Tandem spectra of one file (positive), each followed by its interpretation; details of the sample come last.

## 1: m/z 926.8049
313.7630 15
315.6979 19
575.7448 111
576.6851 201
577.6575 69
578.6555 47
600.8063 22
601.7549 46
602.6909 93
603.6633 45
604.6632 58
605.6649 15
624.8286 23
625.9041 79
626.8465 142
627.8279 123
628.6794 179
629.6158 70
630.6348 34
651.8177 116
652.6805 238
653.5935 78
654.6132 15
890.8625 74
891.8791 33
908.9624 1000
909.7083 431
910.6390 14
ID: Tentative composition C59H106NO6+. What was isolated is the M+2 isotope of that ion. Eluted at 1640 s.

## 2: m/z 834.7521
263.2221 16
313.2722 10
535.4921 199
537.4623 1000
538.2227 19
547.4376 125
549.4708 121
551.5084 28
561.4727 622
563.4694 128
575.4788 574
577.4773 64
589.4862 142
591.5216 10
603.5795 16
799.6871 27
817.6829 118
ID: Composition C52H100NO6+; not identified further. A better scan would help confirm this. Much of the strong signal is not assigned to this ion. Eluted at 1640 s.

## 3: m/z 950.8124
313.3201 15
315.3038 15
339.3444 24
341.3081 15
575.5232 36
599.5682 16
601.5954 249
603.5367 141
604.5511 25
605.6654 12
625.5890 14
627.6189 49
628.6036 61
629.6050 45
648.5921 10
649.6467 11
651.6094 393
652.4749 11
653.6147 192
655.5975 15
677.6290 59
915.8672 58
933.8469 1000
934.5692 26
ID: Tentative composition C61H108NO6+. A better scan would help confirm this. Much of the strong signal is not assigned to this ion. Eluted at 1642 s.

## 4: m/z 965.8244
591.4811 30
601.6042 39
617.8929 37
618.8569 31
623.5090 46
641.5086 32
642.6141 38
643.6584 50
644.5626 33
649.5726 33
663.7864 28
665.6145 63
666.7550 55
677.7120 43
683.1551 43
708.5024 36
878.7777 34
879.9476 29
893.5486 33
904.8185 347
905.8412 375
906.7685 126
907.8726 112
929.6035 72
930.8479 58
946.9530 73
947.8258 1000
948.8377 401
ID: Tentative composition C61H109N2O6+. Another ion of the same compound would help confirm this. Eluted at 1644 s.

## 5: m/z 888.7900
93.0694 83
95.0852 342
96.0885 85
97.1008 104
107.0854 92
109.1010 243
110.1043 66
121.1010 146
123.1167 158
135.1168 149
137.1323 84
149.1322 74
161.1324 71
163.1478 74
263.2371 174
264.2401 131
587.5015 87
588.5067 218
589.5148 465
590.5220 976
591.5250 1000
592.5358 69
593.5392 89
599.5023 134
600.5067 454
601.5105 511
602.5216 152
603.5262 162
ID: Composition C56H104NO6+; not identified further. What was isolated is the M+2 isotope of that ion. Eluted at 1644 s.

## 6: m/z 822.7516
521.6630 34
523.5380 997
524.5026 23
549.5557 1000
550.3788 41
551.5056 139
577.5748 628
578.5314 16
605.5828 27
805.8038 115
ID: Tentative composition C51H100NO6+. A better scan would help confirm this. Eluted at 1649 s.

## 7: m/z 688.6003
369.3502 1000 C27H45+
503.5167 12
670.4084 21
671.5538 173
ID: A weak lead: CE 20:5, C47H74O2, [M+NH4]+. Estimated probability 0.65. Eluted at 1651 s.

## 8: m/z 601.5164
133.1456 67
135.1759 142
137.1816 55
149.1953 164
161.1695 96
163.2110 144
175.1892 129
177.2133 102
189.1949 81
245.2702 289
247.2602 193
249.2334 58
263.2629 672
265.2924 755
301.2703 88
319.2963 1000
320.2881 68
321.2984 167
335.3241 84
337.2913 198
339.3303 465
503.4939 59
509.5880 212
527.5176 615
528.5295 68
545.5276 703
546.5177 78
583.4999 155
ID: Tentative composition C39H69O4+. A better scan would help confirm this. Much of the strong signal is not assigned to this ion. Eluted at 1653 s.

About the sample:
Source: Homo sapiens
Extract: modified Folch chloroform/methanol
Material: plasma
Method: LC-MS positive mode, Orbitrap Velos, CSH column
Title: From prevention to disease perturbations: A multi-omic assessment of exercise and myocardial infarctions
